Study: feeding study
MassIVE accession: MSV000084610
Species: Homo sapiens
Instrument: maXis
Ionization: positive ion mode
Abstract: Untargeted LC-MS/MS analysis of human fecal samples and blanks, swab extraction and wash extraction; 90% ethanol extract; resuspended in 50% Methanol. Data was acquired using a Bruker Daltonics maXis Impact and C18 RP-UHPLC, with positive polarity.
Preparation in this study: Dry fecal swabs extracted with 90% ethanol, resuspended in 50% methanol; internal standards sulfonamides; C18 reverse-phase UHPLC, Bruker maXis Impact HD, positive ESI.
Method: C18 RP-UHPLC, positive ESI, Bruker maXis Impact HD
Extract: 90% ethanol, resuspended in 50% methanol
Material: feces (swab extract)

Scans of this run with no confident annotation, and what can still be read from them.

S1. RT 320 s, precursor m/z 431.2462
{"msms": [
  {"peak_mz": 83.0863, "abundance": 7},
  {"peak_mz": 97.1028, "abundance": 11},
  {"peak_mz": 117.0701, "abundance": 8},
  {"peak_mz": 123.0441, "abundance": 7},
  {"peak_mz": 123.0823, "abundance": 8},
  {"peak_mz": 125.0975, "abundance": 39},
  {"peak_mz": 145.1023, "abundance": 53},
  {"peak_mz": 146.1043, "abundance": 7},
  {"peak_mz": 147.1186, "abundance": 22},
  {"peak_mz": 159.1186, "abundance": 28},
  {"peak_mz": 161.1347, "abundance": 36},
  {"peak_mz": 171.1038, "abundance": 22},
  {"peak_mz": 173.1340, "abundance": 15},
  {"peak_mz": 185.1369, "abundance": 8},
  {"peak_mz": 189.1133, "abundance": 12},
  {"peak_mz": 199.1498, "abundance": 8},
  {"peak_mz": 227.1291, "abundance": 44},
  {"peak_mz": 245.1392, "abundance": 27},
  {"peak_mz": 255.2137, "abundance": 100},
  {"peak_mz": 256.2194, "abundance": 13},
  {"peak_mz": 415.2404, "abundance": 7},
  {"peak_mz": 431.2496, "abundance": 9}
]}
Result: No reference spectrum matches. No confident formula. Neutral losses: C6H8O6 to 255.2137. Fragments with one fitting formula: 145.1023 C11H13+, 117.0701 C9H9+, 83.0863 C6H11+.

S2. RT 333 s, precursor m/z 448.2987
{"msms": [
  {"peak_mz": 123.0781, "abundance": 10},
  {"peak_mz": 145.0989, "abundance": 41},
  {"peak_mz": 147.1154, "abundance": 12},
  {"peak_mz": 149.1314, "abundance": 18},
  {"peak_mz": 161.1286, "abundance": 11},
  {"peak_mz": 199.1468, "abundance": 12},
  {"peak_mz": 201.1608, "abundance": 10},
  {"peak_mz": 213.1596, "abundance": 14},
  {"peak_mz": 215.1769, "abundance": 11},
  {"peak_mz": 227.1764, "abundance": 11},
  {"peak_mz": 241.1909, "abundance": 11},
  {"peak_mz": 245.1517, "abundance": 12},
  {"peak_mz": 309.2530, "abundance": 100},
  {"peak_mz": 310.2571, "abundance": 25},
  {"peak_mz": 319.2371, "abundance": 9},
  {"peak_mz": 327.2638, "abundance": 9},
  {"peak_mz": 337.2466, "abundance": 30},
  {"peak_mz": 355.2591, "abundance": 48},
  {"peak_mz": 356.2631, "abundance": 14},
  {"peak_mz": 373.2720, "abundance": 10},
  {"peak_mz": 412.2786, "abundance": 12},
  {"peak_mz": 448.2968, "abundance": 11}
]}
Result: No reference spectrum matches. No confident formula. Neutral losses: 2 H2O to 412.2786.

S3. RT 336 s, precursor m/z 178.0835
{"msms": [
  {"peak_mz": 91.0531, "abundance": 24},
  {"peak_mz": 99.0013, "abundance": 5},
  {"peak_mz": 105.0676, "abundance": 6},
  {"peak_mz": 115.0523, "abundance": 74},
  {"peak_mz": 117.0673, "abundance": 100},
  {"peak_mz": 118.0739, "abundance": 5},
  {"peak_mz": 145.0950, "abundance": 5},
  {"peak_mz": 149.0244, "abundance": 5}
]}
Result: Tentative composition C8H13NNaO2+. Estimated probability 0.68.

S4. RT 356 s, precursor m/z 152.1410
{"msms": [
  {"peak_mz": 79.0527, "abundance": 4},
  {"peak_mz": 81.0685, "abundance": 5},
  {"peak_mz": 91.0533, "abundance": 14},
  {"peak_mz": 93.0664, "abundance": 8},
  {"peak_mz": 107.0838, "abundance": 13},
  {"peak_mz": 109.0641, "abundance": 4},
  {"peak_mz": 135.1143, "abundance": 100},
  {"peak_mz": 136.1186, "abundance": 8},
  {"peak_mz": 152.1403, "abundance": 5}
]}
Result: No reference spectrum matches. Tentative formulas, best first: C8H19NNa+ 0.24. Neutral losses: NH3 to 135.1143, C2H7N to 107.0838.

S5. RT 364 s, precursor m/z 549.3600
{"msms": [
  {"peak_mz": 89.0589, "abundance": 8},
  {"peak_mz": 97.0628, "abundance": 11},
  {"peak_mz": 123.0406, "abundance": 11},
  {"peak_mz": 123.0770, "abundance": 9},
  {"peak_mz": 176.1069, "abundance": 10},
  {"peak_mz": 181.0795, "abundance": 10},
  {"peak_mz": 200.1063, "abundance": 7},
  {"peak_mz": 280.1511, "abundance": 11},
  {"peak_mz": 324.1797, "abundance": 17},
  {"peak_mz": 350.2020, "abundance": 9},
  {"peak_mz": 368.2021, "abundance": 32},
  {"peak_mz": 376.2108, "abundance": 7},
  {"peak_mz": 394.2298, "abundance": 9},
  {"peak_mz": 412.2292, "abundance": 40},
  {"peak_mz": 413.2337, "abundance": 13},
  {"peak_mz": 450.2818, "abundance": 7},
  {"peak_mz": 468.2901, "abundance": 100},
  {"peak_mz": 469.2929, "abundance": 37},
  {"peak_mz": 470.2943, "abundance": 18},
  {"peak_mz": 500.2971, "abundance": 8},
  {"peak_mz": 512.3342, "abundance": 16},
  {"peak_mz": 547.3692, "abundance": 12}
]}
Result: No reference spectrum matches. No confident formula. Fragments with one fitting formula: 89.0589 C4H9O2+.

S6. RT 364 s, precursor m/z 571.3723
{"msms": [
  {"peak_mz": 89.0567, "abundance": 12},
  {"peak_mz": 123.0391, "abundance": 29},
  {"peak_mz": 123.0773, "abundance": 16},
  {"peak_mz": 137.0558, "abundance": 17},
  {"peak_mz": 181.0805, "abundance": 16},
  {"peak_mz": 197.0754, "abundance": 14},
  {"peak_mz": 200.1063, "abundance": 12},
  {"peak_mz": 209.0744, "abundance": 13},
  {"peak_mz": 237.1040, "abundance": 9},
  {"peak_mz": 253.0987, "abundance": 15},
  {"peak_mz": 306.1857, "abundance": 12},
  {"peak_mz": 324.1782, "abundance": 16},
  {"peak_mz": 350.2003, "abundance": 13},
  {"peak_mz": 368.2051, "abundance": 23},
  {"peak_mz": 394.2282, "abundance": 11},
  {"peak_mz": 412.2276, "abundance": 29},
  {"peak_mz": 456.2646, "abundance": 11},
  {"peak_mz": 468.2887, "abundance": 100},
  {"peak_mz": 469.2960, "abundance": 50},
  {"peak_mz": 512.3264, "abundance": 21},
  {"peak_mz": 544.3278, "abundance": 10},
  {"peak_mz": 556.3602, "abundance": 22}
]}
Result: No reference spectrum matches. No confident formula.

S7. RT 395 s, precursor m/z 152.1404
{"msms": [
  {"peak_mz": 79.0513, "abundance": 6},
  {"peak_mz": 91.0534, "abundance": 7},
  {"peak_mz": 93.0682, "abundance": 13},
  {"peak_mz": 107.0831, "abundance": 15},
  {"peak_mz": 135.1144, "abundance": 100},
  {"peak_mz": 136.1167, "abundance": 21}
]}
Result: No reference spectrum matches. Tentative formulas, best first: C8H19NNa+ 0.12. Neutral losses: NH3 to 135.1144, C2H7N to 107.0831.

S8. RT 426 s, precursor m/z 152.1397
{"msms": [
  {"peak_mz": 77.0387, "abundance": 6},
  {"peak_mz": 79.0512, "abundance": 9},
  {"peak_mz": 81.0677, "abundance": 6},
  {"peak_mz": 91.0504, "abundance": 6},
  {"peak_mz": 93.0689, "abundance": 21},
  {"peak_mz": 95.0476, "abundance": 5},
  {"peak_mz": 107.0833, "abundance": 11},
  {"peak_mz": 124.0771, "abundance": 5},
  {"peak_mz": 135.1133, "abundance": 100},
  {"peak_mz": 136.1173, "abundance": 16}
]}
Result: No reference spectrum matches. No confident formula. Neutral losses: NH3 to 135.1133.

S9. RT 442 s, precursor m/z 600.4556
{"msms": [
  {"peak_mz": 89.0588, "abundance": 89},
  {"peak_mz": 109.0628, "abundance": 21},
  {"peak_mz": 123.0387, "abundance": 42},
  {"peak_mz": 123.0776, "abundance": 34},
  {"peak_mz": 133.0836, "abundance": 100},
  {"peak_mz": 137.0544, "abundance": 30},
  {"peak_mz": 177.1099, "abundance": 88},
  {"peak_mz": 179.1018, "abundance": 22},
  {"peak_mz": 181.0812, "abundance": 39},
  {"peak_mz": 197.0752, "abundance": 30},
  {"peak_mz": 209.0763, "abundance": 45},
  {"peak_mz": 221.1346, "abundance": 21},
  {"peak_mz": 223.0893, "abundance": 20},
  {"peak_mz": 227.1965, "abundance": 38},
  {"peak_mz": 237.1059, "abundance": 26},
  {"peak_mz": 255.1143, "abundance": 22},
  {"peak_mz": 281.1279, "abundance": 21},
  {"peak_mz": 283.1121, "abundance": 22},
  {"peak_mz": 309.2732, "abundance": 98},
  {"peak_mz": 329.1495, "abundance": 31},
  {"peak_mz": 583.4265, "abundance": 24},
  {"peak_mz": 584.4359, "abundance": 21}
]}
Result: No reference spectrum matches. No confident formula. Neutral losses: NH3 to 583.4265. Fragments with one fitting formula: 89.0588 C4H9O2+. Often a marker: 89.0588 (polyethylene glycol unit); isomers are possible.

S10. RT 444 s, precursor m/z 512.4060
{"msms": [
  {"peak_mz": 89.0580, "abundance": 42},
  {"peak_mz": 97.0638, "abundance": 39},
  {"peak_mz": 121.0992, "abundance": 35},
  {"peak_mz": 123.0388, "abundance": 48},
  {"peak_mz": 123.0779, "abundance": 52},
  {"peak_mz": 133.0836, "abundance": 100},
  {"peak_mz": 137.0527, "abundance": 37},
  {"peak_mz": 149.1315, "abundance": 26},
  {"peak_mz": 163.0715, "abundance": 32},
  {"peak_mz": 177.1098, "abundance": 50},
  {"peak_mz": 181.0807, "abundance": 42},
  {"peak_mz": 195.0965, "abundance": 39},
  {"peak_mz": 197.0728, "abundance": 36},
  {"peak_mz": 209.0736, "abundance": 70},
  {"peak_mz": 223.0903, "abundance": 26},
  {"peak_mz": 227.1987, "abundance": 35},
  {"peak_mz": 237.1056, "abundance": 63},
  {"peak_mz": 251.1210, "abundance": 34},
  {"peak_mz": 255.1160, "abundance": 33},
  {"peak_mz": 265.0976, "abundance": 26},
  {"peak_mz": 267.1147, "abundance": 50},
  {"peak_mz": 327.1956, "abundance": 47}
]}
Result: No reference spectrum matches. No confident formula.

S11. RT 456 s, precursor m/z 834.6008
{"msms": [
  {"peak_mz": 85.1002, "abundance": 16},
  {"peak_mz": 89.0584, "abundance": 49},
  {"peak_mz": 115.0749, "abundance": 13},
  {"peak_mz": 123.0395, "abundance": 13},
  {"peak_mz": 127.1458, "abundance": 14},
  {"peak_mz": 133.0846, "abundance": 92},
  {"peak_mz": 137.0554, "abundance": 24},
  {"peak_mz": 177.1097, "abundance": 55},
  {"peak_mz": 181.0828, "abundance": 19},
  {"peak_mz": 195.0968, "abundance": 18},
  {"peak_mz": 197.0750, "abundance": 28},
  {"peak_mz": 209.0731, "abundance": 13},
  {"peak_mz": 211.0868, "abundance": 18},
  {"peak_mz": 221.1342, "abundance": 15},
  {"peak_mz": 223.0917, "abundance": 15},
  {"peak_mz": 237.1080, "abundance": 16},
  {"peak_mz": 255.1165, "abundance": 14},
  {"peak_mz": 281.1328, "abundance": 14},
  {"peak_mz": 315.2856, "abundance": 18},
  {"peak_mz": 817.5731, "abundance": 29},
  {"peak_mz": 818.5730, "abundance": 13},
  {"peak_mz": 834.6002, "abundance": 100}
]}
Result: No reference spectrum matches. No confident formula. Neutral losses: NH3 to 817.5731. Fragments with one fitting formula: 85.1002 C6H13+.

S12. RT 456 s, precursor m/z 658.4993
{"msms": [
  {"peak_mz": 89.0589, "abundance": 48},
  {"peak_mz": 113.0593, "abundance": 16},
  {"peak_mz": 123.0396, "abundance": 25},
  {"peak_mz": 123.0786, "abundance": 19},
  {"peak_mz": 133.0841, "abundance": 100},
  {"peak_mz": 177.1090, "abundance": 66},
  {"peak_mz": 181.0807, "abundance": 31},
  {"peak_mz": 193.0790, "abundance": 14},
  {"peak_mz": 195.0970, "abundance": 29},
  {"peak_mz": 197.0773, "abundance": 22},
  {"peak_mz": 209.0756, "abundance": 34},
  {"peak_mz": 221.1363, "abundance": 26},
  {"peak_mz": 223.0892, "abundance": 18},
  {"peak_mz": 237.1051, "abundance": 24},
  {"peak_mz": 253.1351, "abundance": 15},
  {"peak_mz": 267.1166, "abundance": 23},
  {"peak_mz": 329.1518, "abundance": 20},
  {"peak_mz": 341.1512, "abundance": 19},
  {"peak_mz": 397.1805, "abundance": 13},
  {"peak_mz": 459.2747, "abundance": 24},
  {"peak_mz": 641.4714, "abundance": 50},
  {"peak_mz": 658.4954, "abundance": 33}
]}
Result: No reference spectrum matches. No confident formula. Neutral losses: NH3 to 641.4714. Fragments with one fitting formula: 89.0589 C4H9O2+. Often a marker: 89.0589 (polyethylene glycol unit); isomers are possible.

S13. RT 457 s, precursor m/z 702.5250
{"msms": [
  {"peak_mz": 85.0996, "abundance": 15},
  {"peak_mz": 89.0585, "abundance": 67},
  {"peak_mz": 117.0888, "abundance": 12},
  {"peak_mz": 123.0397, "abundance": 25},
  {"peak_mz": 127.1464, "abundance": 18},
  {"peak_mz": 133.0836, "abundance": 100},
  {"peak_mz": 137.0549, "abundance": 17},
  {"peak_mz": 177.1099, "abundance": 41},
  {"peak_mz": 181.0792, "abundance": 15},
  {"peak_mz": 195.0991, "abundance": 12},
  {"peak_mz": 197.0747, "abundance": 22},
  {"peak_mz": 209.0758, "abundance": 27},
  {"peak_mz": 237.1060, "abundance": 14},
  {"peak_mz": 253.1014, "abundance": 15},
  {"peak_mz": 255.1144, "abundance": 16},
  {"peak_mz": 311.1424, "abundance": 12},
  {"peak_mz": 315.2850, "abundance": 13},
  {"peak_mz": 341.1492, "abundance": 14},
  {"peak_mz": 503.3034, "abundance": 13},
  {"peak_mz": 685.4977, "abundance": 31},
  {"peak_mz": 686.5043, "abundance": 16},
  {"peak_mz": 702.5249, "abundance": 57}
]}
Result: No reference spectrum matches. No confident formula. Neutral losses: NH3 to 685.4977.

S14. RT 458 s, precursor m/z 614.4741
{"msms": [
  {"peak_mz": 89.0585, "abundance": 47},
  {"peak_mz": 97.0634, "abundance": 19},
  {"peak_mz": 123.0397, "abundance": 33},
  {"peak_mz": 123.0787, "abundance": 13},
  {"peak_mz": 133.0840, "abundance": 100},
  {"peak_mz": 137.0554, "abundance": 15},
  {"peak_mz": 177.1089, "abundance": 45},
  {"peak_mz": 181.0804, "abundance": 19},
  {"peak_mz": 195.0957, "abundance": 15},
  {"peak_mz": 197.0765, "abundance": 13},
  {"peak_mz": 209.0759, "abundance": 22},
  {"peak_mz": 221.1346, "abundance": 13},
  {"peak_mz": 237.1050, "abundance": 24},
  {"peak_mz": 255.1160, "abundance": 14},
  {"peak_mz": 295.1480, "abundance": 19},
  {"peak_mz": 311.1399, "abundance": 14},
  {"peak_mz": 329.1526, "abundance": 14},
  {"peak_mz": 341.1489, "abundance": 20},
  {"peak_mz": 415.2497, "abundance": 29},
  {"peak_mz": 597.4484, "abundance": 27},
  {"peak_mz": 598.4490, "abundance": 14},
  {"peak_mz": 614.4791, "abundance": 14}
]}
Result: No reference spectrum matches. No confident formula. Neutral losses: NH3 to 597.4484.

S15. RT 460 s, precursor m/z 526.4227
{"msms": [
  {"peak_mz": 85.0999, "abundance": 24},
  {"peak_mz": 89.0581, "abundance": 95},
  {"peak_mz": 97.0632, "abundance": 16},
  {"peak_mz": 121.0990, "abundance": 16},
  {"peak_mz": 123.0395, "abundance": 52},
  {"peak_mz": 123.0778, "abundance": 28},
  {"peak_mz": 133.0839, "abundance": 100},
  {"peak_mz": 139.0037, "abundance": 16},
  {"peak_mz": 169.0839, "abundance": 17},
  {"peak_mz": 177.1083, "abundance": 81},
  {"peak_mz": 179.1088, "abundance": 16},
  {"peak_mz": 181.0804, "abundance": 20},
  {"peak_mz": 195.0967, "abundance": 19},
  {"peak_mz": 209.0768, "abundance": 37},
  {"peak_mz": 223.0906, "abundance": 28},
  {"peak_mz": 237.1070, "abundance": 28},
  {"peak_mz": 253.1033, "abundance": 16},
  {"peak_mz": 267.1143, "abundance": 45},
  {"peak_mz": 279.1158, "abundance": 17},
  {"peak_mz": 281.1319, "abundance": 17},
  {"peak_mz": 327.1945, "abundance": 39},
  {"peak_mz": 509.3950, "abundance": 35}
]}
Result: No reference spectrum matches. No confident formula. Neutral losses: NH3 to 509.3950.

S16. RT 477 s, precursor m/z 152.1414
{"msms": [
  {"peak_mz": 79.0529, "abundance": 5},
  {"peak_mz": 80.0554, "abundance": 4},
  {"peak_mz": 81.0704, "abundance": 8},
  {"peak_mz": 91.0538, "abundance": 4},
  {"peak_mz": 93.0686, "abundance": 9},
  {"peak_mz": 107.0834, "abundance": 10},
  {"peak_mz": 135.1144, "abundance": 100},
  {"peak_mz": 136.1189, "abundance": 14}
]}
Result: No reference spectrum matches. Tentative formulas, best first: C8H19NNa+ 0.14. Neutral losses: NH3 to 135.1144, C2H7N to 107.0834.

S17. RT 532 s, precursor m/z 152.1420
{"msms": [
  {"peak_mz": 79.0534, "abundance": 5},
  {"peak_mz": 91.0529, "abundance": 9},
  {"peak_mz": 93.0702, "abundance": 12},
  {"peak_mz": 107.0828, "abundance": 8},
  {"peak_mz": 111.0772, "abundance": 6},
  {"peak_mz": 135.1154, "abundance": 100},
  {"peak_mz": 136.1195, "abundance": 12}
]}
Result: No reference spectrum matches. No confident formula. Neutral losses: NH3 to 135.1154. Fragments with one fitting formula: 93.0702 C7H9+.

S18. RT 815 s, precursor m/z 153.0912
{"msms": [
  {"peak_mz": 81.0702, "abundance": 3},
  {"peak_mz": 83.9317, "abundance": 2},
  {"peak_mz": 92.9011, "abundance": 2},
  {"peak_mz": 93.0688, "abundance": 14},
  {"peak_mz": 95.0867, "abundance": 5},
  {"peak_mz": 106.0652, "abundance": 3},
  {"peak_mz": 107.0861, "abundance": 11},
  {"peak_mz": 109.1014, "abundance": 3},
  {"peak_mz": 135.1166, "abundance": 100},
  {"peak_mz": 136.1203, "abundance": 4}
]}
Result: Ion formula C9H13O2+; adduct and structure open. Some main peaks are unassigned, so the spectrum may be mixed.
